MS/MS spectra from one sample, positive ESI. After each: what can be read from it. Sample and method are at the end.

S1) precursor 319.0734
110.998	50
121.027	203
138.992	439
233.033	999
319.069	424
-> The ion is C17H16ClO4+. This scan alone may not settle the call. Much of the strong signal is not assigned to this ion. RT = 0.4 min

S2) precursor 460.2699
107.085	26
119.085	603	C9H11+
135.080	197	C9H11O+
281.138	129	C15H21O5+
415.212	817	C24H31O6+
460.269	999	C26H38NO6+ (precursor)
-> Tentative composition C26H38NO6+. Estimated probability 0.59. RT = 0.6 min

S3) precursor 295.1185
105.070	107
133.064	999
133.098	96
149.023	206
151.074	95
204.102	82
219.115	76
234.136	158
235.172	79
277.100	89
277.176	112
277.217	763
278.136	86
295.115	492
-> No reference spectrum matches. No confident formula. Losses from the precursor: C6H10O5 to 133.064. Small ions: 105.070 C8H9+. RT = 0.6 min

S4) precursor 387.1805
105.071	876	C8H9+
119.049	33
121.064	150	C8H9O+
147.065	31
175.014	50
267.123	64	C14H19O5+
281.102	28
331.132	123
369.166	32
387.182	999	C22H27O6+ (precursor)
-> Tentatively Cc1ccc(C2OC3COC(c4ccc(C)cc4)OC3C(C(O)CO)O2)cc1 (C22H26O6, [M+H]+). Estimated probability 0.51. RT = 0.6 min.
Candidates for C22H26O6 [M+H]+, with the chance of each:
Cc1ccc(C2OC3COC(c4ccc(C)cc4)OC3C(C(O)CO)O2)cc1 (0.51)
Cc1ccc(C2OCC(C(O)C(O)C3COC(c4ccc(C)cc4)O3)O2)cc1 (0.05)
none of these (0.44)

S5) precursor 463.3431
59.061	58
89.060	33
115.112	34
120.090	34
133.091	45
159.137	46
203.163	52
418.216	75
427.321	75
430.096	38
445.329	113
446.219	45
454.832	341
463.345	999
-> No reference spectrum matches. No confident formula. Losses from the precursor: H2O to 445.329, 2 H2O to 427.321. Small ions: 89.060 C4H9O2+, 59.061 C2H7N2+. RT = 0.9 min

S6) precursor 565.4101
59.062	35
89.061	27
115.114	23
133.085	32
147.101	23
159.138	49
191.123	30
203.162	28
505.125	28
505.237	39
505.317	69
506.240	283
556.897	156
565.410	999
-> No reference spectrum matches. No confident formula. Small ions: 89.061 C4H9O2+. RT = 1.0 min

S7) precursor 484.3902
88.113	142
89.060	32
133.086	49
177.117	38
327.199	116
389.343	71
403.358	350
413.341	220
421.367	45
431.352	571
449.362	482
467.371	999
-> Tentative composition C24H54NO8+. This spectrum alone may not be enough to confirm it. Much of the strong signal is not assigned to this ion. RT = 1.1 min

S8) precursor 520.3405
125.000	37
184.073	952	C5H15NO4P+
502.329	101	C26H49NO6P+
520.340	999	C26H51NO7P+ (precursor)
-> Ion C26H51NO7P+, likely [M+H]+ of C26H50NO7P; structure open. Class: Glycerophospholipids. Estimated probability 0.95. RT = 1.2 min

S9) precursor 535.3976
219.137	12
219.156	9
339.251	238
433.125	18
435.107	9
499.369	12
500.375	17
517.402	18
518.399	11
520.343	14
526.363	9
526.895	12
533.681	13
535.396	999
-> Ion C30H56NaO6+, likely [M+Na]+ of C30H56O6; structure open. This ion alone may not settle the call. Estimated probability 0.71. RT = 1.3 min

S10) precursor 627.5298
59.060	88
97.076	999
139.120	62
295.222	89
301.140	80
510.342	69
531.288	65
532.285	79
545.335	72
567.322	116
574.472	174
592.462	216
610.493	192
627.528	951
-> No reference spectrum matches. No confident formula. Small ions: 97.076 C5H9N2+, 59.060 C2H7N2+. RT = 2.1 min

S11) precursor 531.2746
119.086	502	C9H11+
133.065	99	C9H9O+
235.149	33	C18H19+
243.102	23	C15H15O3+
263.129	54	C15H19O4+
307.119	52	C16H19O6+
397.201	120	C24H29O5+
411.182	91	C24H27O6+
472.294	28
531.276	999	C33H39O6+ (precursor)
-> Tentative composition C33H39O6+. This ion alone may not settle the call. Estimated probability 0.85. RT = 2.2 min

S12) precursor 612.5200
279.231	164	C18H31O2+
297.243	54	C18H33O3+
315.254	71	C18H35O4+
391.356	125	C26H47O2+
405.374	118	C27H49O2+
421.370	35
435.349	139
541.460	56	C36H61O3+
559.474	515	C36H63O4+
577.485	999	C36H65O5+
595.495	768	C36H67O6+
612.516	343	C36H70NO6+ (precursor)
-> Ion C36H70NO6+, likely [M+NH4]+ of C36H66O6; structure open. Estimated probability 0.86. RT = 2.3 min

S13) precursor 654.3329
337.025	32
393.087	41	C15H23O8P2+
525.181	110	C25H35O8P2+
581.243	276	C29H43O8P2+
637.307	999	C33H51O8P2+
654.333	126	C33H54NO8P2+ (precursor)
-> Tentatively CC(C)(C)c1ccc(OP2(=O)OCC3(CO2)COP(=O)(Oc2ccc(C(C)(C)C)cc2C(C)(C)C)OC3)c(C(C)(C)C)c1 (C33H50O8P2, [M+NH4]+). Estimated probability 0.63. RT = 2.6 min.
Candidates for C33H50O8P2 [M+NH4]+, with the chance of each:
CC(C)(C)c1ccc(OP2(=O)OCC3(CO2)COP(=O)(Oc2ccc(C(C)(C)C)cc2C(C)(C)C)OC3)c(C(C)(C)C)c1 (0.63)
none of these (0.37)

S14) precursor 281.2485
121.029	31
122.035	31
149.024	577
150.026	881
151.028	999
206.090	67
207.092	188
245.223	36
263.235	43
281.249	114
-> Tentative composition C18H33O2+. This ion alone may not settle the call. Much of the strong signal is not assigned to this ion. RT = 3.0 min

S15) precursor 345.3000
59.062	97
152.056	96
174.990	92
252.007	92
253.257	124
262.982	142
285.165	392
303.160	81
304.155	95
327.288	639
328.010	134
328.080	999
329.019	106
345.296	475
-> The ion is C20H41O4+. RT = 3.1 min

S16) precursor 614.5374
171.100	33
245.228	124	C18H29+
263.238	213	C18H31O+
279.233	60	C18H31O2+
281.246	999	C18H33O2+
299.258	340	C18H35O3+
316.263	33
317.268	923	C18H37O4+
407.395	35
543.472	36
561.486	315	C36H65O4+
579.496	881	C36H67O5+
597.507	853	C36H69O6+
614.535	531	C36H72NO6+ (precursor)
-> Ion C36H72NO6+, likely [M+NH4]+ of C36H68O6; structure open. Estimated probability 0.90. RT = 3.3 min

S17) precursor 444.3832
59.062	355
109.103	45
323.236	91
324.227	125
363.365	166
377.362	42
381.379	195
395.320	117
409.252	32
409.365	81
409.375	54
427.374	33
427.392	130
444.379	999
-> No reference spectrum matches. No confident formula. RT = 3.4 min

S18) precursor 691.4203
301.140	361	C16H22NaO4+
413.266	999
691.420	380	C40H60NaO8+ (precursor)
-> Tentative composition C40H60NaO8+. Estimated probability 0.89. RT = 3.4 min

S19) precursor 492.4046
101.106	37
102.128	999
149.022	44
391.284	50	C24H39O4+
475.292	40
492.404	679	C30H54NO4+ (precursor)
-> Tentative composition C30H54NO4+. Estimated probability 0.81. RT = 3.7 min

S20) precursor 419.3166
57.073	66
71.087	115	C5H11+
85.102	72	C6H13+
127.148	117	C9H19+
149.023	509	C8H5O3+
167.034	75	C8H7O4+
275.166	113	C17H23O3+
293.172	134
307.029	42
337.176	36
360.327	141
363.099	23
401.340	70
419.319	999	C26H43O4+ (precursor)
-> Tentative composition C26H43O4+. This spectrum alone may not be enough to confirm it. Estimated probability 0.69. RT = 4.6 min.
Candidates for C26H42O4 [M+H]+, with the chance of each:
Diisononyl phthalate, CC(C)CCCCCCOC(=O)c1ccccc1C(=O)OCCCCCCC(C)C (0.30)
Bis(3,5,5-trimethylhexyl) phthalate, CC(CCOC(=O)c1ccccc1C(=O)OCCC(C)CC(C)(C)C)CC(C)(C)C (0.06)
Dinonyl phthalate, CCCCCCCCCOC(=O)c1ccccc1C(=O)OCCCCCCCCC (0.03)
none of these (0.61)

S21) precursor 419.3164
57.072	54
71.087	141	C5H11+
85.102	95	C6H13+
127.148	125	C9H19+
149.023	419	C8H5O3+
167.033	30	C8H7O4+
275.165	149	C17H23O3+
293.173	103	C17H25O4+
419.314	999	C26H43O4+ (precursor)
-> Likely Diisononyl phthalate, CC(C)CCCCCCOC(=O)c1ccccc1C(=O)OCCCCCCC(C)C or a close isomer (C26H42O4, [M+H]+). Class: Benzene and substituted derivatives. Estimated probability 0.76. RT = 4.7 min.
Candidates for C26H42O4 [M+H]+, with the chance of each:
Diisononyl phthalate, CC(C)CCCCCCOC(=O)c1ccccc1C(=O)OCCCCCCC(C)C (0.76)
Bis(3,5,5-trimethylhexyl) phthalate, CC(CCOC(=O)c1ccccc1C(=O)OCCC(C)CC(C)(C)C)CC(C)(C)C (0.08)
none of these (0.16)

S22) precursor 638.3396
335.177	30
453.123	38
509.186	161	C25H35O7P2+
565.249	209	C29H43O7P2+
621.311	999	C33H51O7P2+
638.338	164	C33H54NO7P2+ (precursor)
-> Tentative composition C33H54NO7P2+. Estimated probability 0.59. RT = 4.9 min.
Candidates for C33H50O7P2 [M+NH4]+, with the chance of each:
CC(C)(C)c1ccc(OP2OCC3(CO2)COP(=O)(Oc2ccc(C(C)(C)C)cc2C(C)(C)C)OC3)c(C(C)(C)C)c1 (0.39)
none of these (0.61)

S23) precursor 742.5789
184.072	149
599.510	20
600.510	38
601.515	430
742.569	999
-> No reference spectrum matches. Tentative formulas, best first: C42H81NO7P+ 0.30. RT = 6.5 min

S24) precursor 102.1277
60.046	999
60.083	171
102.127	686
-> Tentative composition C6H16N+. RT = 7.7 min

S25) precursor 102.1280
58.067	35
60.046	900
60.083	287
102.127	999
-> Tentative composition C6H16N+. Much of the strong signal is not assigned to this ion. RT = 8.2 min

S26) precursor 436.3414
113.134	47	C8H17+
149.023	349	C8H5O3+
167.039	84
261.042	28
261.058	28
261.144	35
279.164	91
377.126	68
391.282	682	C24H39O4+
436.345	999	C26H46NO4+ (precursor)
-> Ion C26H46NO4+, likely [M+NH4]+ of C26H42O4; structure open. Class: Benzene and substituted derivatives. This scan alone may not settle the call. Estimated probability 0.85. RT = 8.3 min

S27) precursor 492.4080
101.108	32
102.127	999	C6H16N+
149.020	45
391.295	35
410.433	118
492.406	455	C30H54NO4+ (precursor)
-> Tentative composition C30H54NO4+. This scan alone may not settle the call. Estimated probability 0.72. RT = 8.3 min

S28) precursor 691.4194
301.140	307	C16H22NaO4+
413.266	999
691.419	331	C40H60NaO8+ (precursor)
-> Tentative composition C40H60NaO8+. This scan alone may not settle the call. Estimated probability 0.88. RT = 8.6 min

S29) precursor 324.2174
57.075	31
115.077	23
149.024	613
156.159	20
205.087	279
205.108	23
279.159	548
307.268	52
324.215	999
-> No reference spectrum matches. Tentative formulas, best first: C18H30NO4+ 0.65. The first would be C18H29NO4 as [M+H]+. Under C18H30NO4+: fragments: 279.159 C16H23O4+, 149.024 C8H5O3+. Losses from the precursor: C2H7N to 279.159. RT = 8.9 min

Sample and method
Sample origin: Homo sapiens
Run details: clinical group: fatty liver disease (NAFLD); material: serum; treatment: subcutaneous leptin; method: positive mode QTOF; time: baseline
Dataset: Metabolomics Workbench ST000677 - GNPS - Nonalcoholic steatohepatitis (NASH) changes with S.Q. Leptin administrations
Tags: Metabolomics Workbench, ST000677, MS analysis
